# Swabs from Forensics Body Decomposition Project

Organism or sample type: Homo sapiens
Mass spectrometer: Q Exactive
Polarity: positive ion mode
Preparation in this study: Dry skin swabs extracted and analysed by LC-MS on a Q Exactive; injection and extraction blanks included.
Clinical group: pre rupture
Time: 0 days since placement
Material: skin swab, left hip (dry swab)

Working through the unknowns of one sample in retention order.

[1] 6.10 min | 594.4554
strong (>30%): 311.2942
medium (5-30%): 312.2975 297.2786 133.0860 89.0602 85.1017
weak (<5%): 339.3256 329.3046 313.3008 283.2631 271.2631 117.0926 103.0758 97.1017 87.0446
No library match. Tentative formulas, best first: C31H64NO9+ (78% of fragment height). Fragments with one fitting formula: 89.0602 C4H9O2+, 85.1017 C6H13+.

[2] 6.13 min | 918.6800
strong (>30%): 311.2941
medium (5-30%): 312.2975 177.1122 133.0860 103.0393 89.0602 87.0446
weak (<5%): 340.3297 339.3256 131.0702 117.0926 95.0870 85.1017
[M+NH4]+ of C46H92O16; a weak lead is CCCCCCCCCCCCCCCCCC(=O)OCCOCCOCCOCCOCCOCCOCCOCCOCCOCCOCCOCCOCCOCCO or something close to it. Confidence 0.69.
Peaks:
  311.2941: C20H39O2+
  103.0393: C4H7O3+
  89.0602: C4H9O2+
  87.0446: C4H7O2+
Possible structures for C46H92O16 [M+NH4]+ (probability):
  CCCCCCCCCCCCCCCCCC(=O)OCCOCCOCCOCCOCCOCCOCCOCCOCCOCCOCCOCCOCCOCCO 0.69
  not listed 0.31

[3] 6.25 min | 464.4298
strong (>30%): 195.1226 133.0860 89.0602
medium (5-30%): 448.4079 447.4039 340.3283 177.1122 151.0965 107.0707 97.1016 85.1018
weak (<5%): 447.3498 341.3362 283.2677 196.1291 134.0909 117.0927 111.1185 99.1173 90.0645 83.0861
[M+NH4]+ of C26H54O5; a weak lead is 2-[2-[2-(2-octadecoxyethoxy)ethoxy]ethoxy]ethanol, CCCCCCCCCCCCCCCCCCOCCOCCOCCOCCO or something close to it. Likely class: Organooxygen compounds. Confidence 0.69.
Peaks:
  447.4039: C26H55O5+ (loss of NH3)
  195.1226: C8H19O5+
  151.0965: C6H15O4+
  107.0707: C4H11O3+
  97.1016: C7H13+
  85.1018: C6H13+
Possible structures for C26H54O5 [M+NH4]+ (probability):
  2-[2-[2-(2-octadecoxyethoxy)ethoxy]ethoxy]ethanol, CCCCCCCCCCCCCCCCCCOCCOCCOCCOCCO 0.69
  not listed 0.31

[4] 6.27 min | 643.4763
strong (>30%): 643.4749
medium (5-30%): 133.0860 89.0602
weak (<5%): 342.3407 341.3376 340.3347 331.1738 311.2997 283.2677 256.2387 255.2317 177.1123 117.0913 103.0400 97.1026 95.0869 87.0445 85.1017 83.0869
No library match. No confident formula. Fragments with one fitting formula: 103.0400 C4H7O3+, 89.0602 C4H9O2+, 87.0445 C4H7O2+, 85.1017 C6H13+.

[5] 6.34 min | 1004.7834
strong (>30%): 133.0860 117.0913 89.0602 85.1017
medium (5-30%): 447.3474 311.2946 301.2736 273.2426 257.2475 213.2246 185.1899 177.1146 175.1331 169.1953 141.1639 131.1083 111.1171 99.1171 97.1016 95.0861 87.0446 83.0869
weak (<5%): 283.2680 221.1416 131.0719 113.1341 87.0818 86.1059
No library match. No confident formula. Fragments with one fitting formula: 169.1953 C12H25+, 141.1639 C10H21+, 111.1171 C8H15+, 99.1171 C7H15+, 97.1016 C7H13+, 95.0861 C7H11+, 89.0602 C4H9O2+, 87.0446 C4H7O2+, 85.1017 C6H13+.

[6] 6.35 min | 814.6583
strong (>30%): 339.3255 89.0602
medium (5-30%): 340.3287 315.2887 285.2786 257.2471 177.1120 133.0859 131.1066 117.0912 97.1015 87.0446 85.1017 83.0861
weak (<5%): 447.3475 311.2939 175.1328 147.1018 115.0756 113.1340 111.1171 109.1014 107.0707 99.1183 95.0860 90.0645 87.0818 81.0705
[M+NH4]+ of C43H88O12; a weak lead is CCCCCCCCCCCCCCCCCCOCCOCCOCCCCCOCCOCCOCCOCCOCCOCCOCCOCCO or something close to it. Confidence 0.51.
Peaks:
  339.3255: C22H43O2+
  315.2887: C19H39O3+
  285.2786: C18H37O2+
  257.2471: C16H33O2+
  131.1066: C7H15O2+
  117.0912: C6H13O2+
  111.1171: C8H15+
  97.1015: C7H13+
  95.0860: C7H11+
  87.0446: C4H7O2+
  85.1017: C6H13+
  83.0861: C6H11+

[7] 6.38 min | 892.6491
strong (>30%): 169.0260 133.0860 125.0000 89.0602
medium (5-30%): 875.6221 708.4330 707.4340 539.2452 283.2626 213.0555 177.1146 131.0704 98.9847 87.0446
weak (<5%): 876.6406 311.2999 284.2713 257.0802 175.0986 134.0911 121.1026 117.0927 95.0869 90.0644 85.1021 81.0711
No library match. No confident formula. Fragments with one fitting formula: 89.0602 C4H9O2+, 87.0446 C4H7O2+.

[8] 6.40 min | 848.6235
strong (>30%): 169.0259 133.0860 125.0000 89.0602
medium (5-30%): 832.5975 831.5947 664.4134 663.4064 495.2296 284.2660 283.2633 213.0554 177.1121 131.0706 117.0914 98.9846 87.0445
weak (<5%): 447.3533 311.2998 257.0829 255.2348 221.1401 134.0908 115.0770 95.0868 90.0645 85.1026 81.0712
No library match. No confident formula. Fragments with one fitting formula: 89.0602 C4H9O2+, 87.0445 C4H7O2+.

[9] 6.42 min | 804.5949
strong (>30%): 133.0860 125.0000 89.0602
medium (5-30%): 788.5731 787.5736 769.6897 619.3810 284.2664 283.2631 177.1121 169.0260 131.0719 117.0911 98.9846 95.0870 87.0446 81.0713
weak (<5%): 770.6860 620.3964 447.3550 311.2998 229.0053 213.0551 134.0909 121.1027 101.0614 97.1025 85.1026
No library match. No confident formula. Fragments with one fitting formula: 89.0602 C4H9O2+, 87.0446 C4H7O2+.

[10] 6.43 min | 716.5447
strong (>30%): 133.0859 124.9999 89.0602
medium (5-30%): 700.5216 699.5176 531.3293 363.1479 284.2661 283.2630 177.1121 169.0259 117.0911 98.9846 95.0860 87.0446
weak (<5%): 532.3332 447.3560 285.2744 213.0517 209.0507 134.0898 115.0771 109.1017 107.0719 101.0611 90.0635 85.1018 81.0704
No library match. No confident formula. Mass differences fit NH3 to 699.5176. Fragments with one fitting formula: 95.0860 C7H11+, 89.0602 C4H9O2+, 87.0446 C4H7O2+.

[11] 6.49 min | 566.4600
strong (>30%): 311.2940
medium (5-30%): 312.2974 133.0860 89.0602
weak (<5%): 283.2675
[M+NH4]+ of C30H60O8; probably CCCCCCCCCCCCCCCCCC(=O)OCCOCCOCCOCCOCCOCCO or a near isomer. Confidence 0.71.
Peaks:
  311.2940: C20H39O2+
Possible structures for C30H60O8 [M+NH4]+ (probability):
  CCCCCCCCCCCCCCCCCC(=O)OCCOCCOCCOCCOCCOCCO 0.71
  not listed 0.29

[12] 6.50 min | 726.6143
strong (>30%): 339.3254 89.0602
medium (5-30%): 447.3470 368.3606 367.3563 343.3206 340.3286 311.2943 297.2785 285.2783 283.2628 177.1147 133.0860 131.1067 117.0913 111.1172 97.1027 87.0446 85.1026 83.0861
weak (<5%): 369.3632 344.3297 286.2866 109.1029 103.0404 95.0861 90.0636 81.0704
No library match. No confident formula. Fragments with one fitting formula: 111.1172 C8H15+, 89.0602 C4H9O2+, 87.0446 C4H7O2+, 83.0861 C6H11+.

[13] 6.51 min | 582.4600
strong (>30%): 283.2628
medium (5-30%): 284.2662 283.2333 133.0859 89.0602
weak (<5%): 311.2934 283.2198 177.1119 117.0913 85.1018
[M+NH4]+ of C30H60O9; a weak lead is CCCCCCCCCCCCCCCC(=O)OCCOCCOCCOCCOCCOCCOCCO or something close to it. Confidence 0.52.
Peaks:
  283.2628: C18H35O2+
  89.0602: C4H9O2+
Possible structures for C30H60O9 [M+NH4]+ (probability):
  CCCCCCCCCCCCCCCC(=O)OCCOCCOCCOCCOCCOCCOCCO 0.43
  not listed 0.57

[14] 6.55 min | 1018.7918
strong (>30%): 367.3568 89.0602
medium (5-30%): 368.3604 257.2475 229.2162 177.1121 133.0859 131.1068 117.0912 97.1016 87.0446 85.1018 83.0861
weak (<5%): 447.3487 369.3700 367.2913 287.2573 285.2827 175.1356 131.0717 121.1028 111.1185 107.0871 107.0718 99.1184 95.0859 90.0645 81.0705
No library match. No confident formula. Fragments with one fitting formula: 97.1016 C7H13+, 89.0602 C4H9O2+, 87.0446 C4H7O2+, 85.1018 C6H13+, 83.0861 C6H11+.

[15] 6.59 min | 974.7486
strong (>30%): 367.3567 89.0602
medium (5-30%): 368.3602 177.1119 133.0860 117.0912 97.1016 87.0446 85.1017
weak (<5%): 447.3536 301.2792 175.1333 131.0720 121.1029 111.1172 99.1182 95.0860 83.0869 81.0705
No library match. No confident formula. Fragments with one fitting formula: 97.1016 C7H13+, 89.0602 C4H9O2+, 87.0446 C4H7O2+, 85.1017 C6H13+.

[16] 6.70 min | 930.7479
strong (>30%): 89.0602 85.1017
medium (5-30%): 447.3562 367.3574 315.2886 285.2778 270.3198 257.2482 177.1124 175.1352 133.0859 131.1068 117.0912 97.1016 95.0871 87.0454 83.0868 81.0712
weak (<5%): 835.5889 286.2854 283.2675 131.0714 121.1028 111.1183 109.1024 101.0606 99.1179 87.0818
Best ion formula, uncertain: C49H104NO14+. Confidence 0.81.
Peaks:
  367.3574: C24H47O2+
  315.2886: C19H39O3+
  285.2778: C18H37O2+
  257.2482: C16H33O2+
  131.1068: C7H15O2+
  117.0912: C6H13O2+
  97.1016: C7H13+
  85.1017: C6H13+

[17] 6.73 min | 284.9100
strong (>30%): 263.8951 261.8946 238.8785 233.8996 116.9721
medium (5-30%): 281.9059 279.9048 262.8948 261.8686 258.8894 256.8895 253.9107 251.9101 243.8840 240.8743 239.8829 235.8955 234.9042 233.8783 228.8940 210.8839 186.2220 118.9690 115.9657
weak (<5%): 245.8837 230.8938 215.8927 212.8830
Likely inorganic or metal-containing ion. Confidence 0.80.

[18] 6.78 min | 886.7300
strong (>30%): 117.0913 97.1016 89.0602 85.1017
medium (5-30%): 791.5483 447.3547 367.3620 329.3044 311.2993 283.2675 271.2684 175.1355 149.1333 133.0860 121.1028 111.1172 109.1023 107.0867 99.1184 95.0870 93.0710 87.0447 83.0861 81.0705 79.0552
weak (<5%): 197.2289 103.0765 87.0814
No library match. No confident formula. Fragments with one fitting formula: 149.1333 C11H17+, 111.1172 C8H15+, 109.1023 C8H13+, 107.0867 C8H11+, 97.1016 C7H13+, 93.0710 C7H9+, 89.0602 C4H9O2+, 87.0447 C4H7O2+, 85.1017 C6H13+, 83.0861 C6H11+, 81.0705 C6H9+, 79.0552 C6H7+.

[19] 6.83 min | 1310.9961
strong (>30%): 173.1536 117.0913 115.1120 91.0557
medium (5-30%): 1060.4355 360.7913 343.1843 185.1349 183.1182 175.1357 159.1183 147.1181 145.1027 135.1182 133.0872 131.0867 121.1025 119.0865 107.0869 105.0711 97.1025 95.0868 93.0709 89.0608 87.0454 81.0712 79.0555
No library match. No confident formula. Fragments with one fitting formula: 147.1181 C11H15+, 131.0867 C10H11+, 121.1025 C9H13+, 119.0865 C9H11+, 105.0711 C8H9+, 95.0868 C7H11+, 93.0709 C7H9+, 89.0608 C4H9O2+, 79.0555 C6H7+.
